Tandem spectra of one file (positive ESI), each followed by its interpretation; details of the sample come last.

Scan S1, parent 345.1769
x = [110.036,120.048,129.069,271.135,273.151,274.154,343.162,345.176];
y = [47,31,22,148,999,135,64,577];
Ranked ion formulas (unconfirmed): C23H22FN2+ (score 0.14, explains 51%). Retention time: 194 s.

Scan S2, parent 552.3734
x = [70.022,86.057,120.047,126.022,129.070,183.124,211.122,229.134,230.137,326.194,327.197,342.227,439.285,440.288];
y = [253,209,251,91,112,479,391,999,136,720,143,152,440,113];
Low-mass fragments fit 129.070 C10H9+. Retention time: 196 s.

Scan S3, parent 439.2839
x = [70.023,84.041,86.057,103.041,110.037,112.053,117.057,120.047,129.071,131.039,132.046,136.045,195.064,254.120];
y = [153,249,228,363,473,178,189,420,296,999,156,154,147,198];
Low-mass fragments fit 129.071 C10H9+. Retention time: 227 s.

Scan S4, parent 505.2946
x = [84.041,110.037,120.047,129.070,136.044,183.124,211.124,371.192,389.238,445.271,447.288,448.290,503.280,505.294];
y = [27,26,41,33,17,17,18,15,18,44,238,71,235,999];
Losses from the precursor: C2H4O2 to 445.271. Low-mass fragments fit 129.070 C10H9+. Retention time: 231 s.

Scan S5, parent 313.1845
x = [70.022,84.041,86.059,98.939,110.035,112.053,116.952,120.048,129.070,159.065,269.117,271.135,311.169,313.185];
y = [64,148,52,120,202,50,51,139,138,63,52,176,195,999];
Low-mass fragments fit 110.035 C4H4N3O+. Retention time: 235 s.

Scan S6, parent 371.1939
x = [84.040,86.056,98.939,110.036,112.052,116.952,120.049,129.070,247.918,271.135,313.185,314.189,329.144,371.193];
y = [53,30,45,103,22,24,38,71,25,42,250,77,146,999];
Low-mass fragments fit 129.070 C10H9+. Retention time: 238 s.

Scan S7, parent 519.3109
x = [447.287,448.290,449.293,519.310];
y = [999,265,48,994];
C31H44NaO5+; most likely C31H44O5 as [M+Na]+. No structure assigned. A better scan would help confirm this. Confidence 0.73. Retention time: 239 s.
Assigned peaks: 447.287 C28H40NaO3+ loss of C3H4O2; 519.310 precursor

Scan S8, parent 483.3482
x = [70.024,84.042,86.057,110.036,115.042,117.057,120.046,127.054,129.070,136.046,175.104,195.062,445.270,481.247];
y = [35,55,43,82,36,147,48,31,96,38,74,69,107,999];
Ion formula probably C31H47O4+. A better scan would help confirm this. Much of the strong signal is not assigned to this ion. Retention time: 239 s.

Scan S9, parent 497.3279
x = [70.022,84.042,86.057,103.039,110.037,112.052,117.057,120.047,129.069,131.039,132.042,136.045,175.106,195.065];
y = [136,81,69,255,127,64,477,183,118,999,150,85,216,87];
Ion formula probably C31H45O5+. This ion alone may not settle the call. Much of the strong signal is not assigned to this ion. Retention time: 239 s.

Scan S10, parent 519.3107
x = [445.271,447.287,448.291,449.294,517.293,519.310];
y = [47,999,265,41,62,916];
C31H44NaO5+; most likely C31H44O5 as [M+Na]+. No structure assigned. Class: Prenol lipids. A better scan would help confirm this. Confidence 0.74. Retention time: 241 s.
Assigned peaks: 445.271 C28H38NaO3+ loss of C3H6O2; 447.287 C28H40NaO3+ loss of C3H4O2; 519.310 precursor

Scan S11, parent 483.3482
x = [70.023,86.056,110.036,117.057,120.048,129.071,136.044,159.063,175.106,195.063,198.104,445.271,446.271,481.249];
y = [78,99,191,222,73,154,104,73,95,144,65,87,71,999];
Ion formula probably C31H47O4+. A better scan would help confirm this. Much of the strong signal is not assigned to this ion. Retention time: 241 s.

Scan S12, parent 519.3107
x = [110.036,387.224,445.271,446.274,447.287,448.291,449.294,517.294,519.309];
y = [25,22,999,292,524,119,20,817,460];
C31H44NaO5+; most likely C31H44O5 as [M+Na]+. No structure assigned. Class: Prenol lipids. Confidence 0.80. Retention time: 242 s.
Assigned peaks: 445.271 C28H38NaO3+ loss of C3H6O2; 447.287 C28H40NaO3+ loss of C3H4O2; 519.309 precursor

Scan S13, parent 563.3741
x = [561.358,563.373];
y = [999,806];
Ranked ion formulas (unconfirmed): C36H51O5+ (score 0.76, explains 85%). Retention time: 257 s.

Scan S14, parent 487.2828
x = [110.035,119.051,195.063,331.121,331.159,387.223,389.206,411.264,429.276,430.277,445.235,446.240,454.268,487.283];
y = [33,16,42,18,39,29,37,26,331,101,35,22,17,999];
Losses from the precursor: C3H6 to 445.235. Low-mass fragments fit 110.035 C4H4N3O+. Retention time: 269 s.

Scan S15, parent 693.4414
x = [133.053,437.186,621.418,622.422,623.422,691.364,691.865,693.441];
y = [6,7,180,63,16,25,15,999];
[M+Na]+ of C33H66O13; probably CCCCCCCCCCOCCOCCOCCOCCOCCOCCOCCOCCOCCOCCOCCC(=O)O or a near isomer. Confidence 0.71. Retention time: 273 s.

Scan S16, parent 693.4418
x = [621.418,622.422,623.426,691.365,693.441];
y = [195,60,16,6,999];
[M+Na]+ of C33H66O13; probably CCCCCCCCCCOCCOCCOCCOCCOCCOCCOCCOCCOCCOCCOCCC(=O)O or a near isomer. Confidence 0.71. Retention time: 274 s.

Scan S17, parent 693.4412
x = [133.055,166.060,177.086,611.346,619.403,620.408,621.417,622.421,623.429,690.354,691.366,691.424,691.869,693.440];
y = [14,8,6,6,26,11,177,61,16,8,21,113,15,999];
Tentatively CCCCCCCCCCOCCOCCOCCOCCOCCOCCOCCOCCOCCOCCOCCC(=O)O or a related isomer (C33H66O13, [M+Na]+). Confidence 0.56. Retention time: 278 s.
Assigned peaks: 621.417 C30H62NaO11+ loss of C3H4O2; 693.440 precursor

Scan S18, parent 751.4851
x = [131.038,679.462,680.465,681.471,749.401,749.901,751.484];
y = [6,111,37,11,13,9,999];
Ranked ion formulas (unconfirmed): C42H73O7P2+ (score 0.10, explains 77%). Retention time: 284 s.

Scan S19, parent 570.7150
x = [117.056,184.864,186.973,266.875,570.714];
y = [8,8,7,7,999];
Reads as inorganic or metal-containing ion. Confidence 0.65. Retention time: 433 s.

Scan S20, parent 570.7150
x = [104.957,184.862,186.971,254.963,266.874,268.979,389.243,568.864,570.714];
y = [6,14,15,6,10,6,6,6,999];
Reads as inorganic or metal-containing ion. Confidence 0.80. Retention time: 435 s.

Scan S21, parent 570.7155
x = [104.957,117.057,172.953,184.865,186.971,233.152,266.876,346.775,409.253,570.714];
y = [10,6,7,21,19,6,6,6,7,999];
Reads as inorganic or metal-containing ion. Confidence 0.80. Retention time: 437 s.

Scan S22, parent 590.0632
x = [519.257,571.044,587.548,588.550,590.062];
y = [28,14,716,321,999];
Reads as inorganic or metal-containing ion. A better scan would help confirm this. Confidence 0.78. Retention time: 437 s.

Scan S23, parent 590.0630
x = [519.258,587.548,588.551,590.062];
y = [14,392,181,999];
Reads as inorganic or metal-containing ion. Confidence 0.80. Retention time: 441 s.

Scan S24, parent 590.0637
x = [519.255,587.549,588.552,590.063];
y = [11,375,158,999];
Reads as inorganic or metal-containing ion. Confidence 0.80. Retention time: 443 s.

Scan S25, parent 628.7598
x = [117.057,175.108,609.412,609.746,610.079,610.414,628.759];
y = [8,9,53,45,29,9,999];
Reads as inorganic or metal-containing ion. A better scan would help confirm this. Confidence 0.78. Retention time: 457 s.

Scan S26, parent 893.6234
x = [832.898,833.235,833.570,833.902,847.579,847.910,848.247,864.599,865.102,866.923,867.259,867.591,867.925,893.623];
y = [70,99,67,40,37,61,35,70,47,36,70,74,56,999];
Losses from the precursor: C2H6O to 847.579. Retention time: 486 s.

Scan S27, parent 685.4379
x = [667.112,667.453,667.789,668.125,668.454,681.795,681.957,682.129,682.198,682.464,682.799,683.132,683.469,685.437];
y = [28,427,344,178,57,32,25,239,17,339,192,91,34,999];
Ion formula probably C42H63NaO4P+. This ion alone may not settle the call. Much of the strong signal is not assigned to this ion. Retention time: 489 s.

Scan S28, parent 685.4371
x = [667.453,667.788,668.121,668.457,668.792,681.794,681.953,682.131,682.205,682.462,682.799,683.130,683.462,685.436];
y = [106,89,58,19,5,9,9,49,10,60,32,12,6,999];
Ion formula C42H63NaO4P+; adduct and structure open. This ion alone may not settle the call. Retention time: 492 s.

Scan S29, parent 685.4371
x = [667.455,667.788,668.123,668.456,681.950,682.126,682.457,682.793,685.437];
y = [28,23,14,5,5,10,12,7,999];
Ion formula C42H63NaO4P+; adduct and structure open. This ion alone may not settle the call. Retention time: 495 s.

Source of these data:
Sample origin: Paenibacillus
Acquired on: impact HD
Medium: Nutrient Broth
Material: bacterial culture extract
Time: 96 h
Dataset: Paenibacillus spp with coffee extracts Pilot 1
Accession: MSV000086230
